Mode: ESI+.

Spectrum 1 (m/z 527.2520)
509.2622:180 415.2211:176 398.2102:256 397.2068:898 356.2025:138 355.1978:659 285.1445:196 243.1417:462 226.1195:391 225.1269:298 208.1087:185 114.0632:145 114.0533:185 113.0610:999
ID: No formula scored well. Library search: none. RT 160 s.

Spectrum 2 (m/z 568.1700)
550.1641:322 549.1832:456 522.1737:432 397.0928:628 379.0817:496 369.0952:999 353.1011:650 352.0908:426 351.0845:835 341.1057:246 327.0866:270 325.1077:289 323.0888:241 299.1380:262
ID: Candidate ion formulas, none certain: C29H27N3NaO8+, score 0.08. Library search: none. RT 220 s.

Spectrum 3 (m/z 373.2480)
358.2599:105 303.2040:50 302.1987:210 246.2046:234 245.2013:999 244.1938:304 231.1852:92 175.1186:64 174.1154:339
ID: Candidate ion formulas, none certain: C22H33N2O3+, score 0.11. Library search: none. RT 252 s.

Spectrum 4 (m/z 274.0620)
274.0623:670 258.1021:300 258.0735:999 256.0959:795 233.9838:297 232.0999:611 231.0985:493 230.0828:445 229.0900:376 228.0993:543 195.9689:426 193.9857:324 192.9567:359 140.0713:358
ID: No formula scored well. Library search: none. RT 146 s.

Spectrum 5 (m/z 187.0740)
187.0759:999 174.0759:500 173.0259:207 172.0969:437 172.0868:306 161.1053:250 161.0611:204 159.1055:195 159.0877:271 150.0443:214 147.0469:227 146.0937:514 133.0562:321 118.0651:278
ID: By mass alone: 118.0651 C8H8N+. No formula scored well. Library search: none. RT 250 s.

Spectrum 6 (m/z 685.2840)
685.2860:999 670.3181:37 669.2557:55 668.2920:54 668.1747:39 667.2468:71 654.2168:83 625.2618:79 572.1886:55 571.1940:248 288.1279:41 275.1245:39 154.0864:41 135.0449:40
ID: Mass differences fit C2H4O2 to 625.2618. By mass alone: 154.0864 C8H12NO2+. No formula scored well. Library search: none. RT 240 s.

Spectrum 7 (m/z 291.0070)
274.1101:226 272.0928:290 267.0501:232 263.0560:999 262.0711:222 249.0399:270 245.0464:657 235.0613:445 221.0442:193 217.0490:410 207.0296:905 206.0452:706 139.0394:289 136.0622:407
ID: No formula scored well. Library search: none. RT 129 s.

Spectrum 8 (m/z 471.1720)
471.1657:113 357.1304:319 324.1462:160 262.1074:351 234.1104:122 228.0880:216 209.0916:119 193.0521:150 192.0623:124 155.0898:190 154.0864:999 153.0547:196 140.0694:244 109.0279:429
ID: By mass alone: 154.0864 C8H12NO2+. No formula scored well. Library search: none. RT 149 s.

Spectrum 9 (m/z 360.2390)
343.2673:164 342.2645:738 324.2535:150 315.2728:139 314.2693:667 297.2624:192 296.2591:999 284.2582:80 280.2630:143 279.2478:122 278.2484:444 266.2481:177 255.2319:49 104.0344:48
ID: Best ion formula, uncertain: C18H34NO6+. This spectrum alone may not be enough to confirm it. RT 245 s.

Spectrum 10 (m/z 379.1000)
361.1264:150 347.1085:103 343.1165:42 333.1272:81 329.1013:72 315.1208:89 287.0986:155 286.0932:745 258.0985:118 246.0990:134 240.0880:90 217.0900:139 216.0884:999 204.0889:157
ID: Candidate ion formulas, none certain: C14H23N2O6S2+, score 0.16. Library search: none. RT 131 s.

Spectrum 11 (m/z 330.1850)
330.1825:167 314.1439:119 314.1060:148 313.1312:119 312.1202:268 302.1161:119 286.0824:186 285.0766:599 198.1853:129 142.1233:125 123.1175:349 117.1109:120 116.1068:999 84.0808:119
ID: By mass alone: 142.1233 C8H16NO+, 123.1175 C9H15+, 84.0808 C5H10N+. No formula scored well. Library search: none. RT 158 s.

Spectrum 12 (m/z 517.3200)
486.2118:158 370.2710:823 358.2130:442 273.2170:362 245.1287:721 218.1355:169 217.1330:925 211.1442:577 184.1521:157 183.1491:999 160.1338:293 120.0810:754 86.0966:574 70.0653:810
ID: By mass alone: 160.1338 C8H18NO2+, 120.0810 C8H10N+, 86.0966 C5H12N+, 70.0653 C4H8N+. No formula scored well. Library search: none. RT 228 s.

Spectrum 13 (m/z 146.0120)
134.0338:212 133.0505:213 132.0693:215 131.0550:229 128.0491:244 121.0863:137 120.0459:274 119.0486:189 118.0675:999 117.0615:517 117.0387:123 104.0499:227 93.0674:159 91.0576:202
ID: No formula scored well. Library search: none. RT 154 s.

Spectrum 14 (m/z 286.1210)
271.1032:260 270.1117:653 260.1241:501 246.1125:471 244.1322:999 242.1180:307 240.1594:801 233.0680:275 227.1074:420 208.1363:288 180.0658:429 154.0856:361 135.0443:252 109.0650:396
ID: By mass alone: 109.0650 C7H9O+. No formula scored well. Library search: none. RT 195 s.

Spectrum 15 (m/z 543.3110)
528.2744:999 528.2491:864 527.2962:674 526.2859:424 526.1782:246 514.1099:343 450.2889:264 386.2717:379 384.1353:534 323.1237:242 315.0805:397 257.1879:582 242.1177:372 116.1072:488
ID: Mass differences fit NH3 to 526.2859. By mass alone: 116.1072 C6H14NO+. No formula scored well. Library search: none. RT 247 s.

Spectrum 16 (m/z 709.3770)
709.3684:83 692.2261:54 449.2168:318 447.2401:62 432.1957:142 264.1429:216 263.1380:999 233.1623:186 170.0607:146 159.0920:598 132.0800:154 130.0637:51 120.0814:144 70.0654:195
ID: By mass alone: 159.0920 C10H11N2+, 120.0814 C8H10N+, 70.0654 C4H8N+. No formula scored well. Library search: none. RT 228 s.

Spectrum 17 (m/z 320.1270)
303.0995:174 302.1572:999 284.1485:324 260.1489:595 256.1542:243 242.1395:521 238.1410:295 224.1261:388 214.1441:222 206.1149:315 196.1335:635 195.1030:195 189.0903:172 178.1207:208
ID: Mass differences fit NH3 to 303.0995. No formula scored well. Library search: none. RT 140 s.

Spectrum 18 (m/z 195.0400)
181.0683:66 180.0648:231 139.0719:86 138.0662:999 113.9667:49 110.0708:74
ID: No formula scored well. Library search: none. RT 221 s.

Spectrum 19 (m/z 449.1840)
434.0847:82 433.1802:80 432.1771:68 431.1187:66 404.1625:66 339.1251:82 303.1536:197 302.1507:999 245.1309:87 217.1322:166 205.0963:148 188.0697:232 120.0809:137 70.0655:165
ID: By mass alone: 120.0809 C8H10N+, 70.0655 C4H8N+. No formula scored well. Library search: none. RT 189 s.

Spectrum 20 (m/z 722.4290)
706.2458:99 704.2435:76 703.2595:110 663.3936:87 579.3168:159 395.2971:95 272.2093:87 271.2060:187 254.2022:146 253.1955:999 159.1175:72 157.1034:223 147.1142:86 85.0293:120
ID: By mass alone: 159.1175 C12H15+, 85.0293 C4H5O2+. No formula scored well. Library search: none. RT 253 s.

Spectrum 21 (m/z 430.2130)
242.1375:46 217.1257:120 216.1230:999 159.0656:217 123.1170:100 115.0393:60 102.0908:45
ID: By mass alone: 123.1170 C9H15+, 115.0393 C5H7O3+. No formula scored well. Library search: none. RT 174 s.

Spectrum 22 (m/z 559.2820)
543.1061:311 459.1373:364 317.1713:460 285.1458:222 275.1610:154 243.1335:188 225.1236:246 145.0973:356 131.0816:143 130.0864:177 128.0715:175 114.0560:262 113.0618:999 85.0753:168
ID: By mass alone: 145.0973 C6H13N2O2+, 131.0816 C5H11N2O2+, 130.0864 C6H12NO2+, 128.0715 C6H10NO2+, 114.0560 C5H8NO2+. No formula scored well. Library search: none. RT 163 s.

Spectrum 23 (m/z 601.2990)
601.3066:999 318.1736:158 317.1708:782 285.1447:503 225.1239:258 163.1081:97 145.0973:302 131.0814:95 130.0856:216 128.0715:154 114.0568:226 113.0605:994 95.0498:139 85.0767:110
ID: By mass alone: 163.1081 C6H15N2O3+, 145.0973 C6H13N2O2+, 131.0814 C5H11N2O2+, 128.0715 C6H10NO2+, 113.0605 C6H9O2+, 95.0498 C6H7O+, 85.0767 C4H9N2+. No formula scored well. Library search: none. RT 182 s.

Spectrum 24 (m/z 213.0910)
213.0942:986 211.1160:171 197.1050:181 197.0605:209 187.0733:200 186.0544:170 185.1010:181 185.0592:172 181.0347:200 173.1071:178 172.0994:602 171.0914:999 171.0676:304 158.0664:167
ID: Mass differences fit C2H4 to 185.0592. By mass alone: 171.0914 C11H11N2+. No formula scored well. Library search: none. RT 249 s.

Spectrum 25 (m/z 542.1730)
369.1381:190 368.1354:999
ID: Candidate ion formulas, none certain: C28H29N3NaO5S+, score 0.14. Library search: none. RT 187 s.

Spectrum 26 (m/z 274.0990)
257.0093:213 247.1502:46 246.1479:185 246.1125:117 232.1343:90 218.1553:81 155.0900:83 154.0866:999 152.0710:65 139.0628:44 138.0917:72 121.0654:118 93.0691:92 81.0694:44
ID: By mass alone: 121.0654 C8H9O+. No formula scored well. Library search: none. RT 231 s.

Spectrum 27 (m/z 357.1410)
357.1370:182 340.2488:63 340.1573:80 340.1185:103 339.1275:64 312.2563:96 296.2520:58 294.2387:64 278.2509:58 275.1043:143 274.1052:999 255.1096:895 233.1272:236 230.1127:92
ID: Candidate ion formulas, none certain: C14H21N4O7+, score 0.47. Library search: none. RT 229 s.

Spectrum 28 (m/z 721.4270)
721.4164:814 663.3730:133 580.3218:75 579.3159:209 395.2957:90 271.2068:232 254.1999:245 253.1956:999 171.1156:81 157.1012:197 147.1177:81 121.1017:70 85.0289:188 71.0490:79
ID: By mass alone: 157.1012 C12H13+, 147.1177 C11H15+, 121.1017 C9H13+, 85.0289 C4H5O2+. No formula scored well. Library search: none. RT 224 s.

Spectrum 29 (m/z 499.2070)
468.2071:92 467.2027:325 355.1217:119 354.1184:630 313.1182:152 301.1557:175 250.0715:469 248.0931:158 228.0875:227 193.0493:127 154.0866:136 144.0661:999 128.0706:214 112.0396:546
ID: By mass alone: 154.0866 C8H12NO2+, 144.0661 C6H10NO3+, 112.0396 C5H6NO2+. No formula scored well. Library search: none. RT 184 s.

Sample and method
Mass spectrometer: Xevo TQ MS
Study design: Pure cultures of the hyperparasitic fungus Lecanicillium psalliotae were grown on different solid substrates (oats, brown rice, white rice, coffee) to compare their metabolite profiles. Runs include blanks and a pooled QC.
Run details: run type: pooled QC
Study: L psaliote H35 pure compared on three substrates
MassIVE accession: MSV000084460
